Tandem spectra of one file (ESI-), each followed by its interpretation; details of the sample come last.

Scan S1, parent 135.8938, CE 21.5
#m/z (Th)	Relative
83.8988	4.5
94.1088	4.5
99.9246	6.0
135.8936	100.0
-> Reads as inorganic or metal-containing ion. This scan alone may not settle the call. Elutes at 39.1 min.

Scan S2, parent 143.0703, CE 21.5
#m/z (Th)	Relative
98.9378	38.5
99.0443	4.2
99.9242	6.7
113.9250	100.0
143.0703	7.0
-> Reads as inorganic or metal-containing ion. The spectrum may be mixed. Elutes at 38.7 min.

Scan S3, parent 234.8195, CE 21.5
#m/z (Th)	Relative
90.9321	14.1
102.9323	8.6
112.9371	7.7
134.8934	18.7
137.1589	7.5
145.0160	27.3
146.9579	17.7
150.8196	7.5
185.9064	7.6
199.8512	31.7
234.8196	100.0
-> Reads as inorganic or metal-containing ion. Elutes at 39.1 min.

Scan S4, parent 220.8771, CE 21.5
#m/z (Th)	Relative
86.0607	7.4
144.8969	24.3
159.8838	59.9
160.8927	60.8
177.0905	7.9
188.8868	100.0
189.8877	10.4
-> Reads as inorganic or metal-containing ion. Elutes at 40.1 min.

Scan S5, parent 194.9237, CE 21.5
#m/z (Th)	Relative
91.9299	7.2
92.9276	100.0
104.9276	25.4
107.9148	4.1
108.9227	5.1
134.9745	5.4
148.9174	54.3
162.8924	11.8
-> Reads as inorganic or metal-containing ion. Elutes at 38.5 min.

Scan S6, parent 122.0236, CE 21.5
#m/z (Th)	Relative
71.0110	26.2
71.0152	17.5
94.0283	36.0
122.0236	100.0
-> Reads as inorganic or metal-containing ion. This scan alone may not settle the call. Elutes at 40.0 min.

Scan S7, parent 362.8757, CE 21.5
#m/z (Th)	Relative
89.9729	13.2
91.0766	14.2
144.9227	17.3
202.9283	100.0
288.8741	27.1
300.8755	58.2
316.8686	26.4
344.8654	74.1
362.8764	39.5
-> Reads as inorganic or metal-containing ion. Elutes at 39.9 min.

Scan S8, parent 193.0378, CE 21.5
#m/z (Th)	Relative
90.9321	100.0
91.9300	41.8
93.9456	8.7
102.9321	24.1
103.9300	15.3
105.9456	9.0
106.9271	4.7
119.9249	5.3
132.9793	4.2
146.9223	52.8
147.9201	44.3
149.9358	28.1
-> Reads as inorganic or metal-containing ion. The spectrum may be mixed. Elutes at 40.0 min.

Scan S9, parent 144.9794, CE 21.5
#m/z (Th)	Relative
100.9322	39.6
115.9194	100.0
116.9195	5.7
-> Reads as inorganic or metal-containing ion. The spectrum may be mixed. Elutes at 39.8 min.

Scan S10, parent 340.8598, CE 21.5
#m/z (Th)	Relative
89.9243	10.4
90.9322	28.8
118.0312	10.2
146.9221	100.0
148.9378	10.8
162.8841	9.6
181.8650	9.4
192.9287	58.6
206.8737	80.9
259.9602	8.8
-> Reads as inorganic or metal-containing ion. Elutes at 38.6 min.

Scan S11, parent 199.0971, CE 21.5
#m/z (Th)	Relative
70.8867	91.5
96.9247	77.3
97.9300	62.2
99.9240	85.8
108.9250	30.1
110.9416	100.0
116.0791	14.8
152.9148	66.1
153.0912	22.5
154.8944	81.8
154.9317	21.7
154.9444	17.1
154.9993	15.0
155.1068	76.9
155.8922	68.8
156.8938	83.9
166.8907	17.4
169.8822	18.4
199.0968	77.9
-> Losses from the precursor: CO2 to 155.1068. The spectrum may be mixed. Elutes at 39.4 min.

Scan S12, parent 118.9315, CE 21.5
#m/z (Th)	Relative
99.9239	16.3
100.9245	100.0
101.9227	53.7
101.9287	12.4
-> Reads as inorganic or metal-containing ion. The spectrum may be mixed. Elutes at 39.2 min.

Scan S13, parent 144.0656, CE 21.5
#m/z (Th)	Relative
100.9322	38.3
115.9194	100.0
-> Reads as inorganic or metal-containing ion. Elutes at 39.9 min.

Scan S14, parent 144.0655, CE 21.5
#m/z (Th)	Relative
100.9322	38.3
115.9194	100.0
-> Reads as inorganic or metal-containing ion. Elutes at 39.1 min.

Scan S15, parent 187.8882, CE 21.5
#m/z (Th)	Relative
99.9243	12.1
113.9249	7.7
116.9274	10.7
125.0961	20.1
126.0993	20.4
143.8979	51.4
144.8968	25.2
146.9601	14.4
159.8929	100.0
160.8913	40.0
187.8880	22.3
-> Reads as inorganic or metal-containing ion. Elutes at 39.7 min.

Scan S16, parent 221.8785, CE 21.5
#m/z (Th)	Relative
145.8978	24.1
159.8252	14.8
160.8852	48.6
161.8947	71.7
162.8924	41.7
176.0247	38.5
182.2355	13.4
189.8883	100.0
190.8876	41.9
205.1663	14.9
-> Reads as inorganic or metal-containing ion. Elutes at 39.9 min.

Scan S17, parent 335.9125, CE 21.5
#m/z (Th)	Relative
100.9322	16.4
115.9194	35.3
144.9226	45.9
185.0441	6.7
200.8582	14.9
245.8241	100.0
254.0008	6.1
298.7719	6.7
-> Reads as inorganic or metal-containing ion. Elutes at 39.1 min.

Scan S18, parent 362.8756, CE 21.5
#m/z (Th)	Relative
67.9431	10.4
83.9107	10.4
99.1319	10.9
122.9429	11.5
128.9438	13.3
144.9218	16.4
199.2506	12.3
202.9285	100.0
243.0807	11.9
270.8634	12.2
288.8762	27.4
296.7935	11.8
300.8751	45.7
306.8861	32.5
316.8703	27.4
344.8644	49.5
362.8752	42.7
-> Reads as inorganic or metal-containing ion. Elutes at 39.2 min.

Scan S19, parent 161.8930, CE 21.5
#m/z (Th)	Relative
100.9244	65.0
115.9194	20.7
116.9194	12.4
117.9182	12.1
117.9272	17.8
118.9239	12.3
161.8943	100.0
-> Reads as inorganic or metal-containing ion. The spectrum may be mixed. Elutes at 39.3 min.

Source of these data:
Species: Solanum lycopersicum
Acquired on: Thermo Q Exactive Plus Orbitrap
Preparation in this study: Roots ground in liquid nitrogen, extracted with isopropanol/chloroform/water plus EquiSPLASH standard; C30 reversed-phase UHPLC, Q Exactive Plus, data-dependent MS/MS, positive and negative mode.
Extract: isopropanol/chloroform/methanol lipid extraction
Treatment: hypoxia (48 h waterlogging)
Method: C30 reversed phase, negative mode
Strain: Moneymaker
Material: roots
Study: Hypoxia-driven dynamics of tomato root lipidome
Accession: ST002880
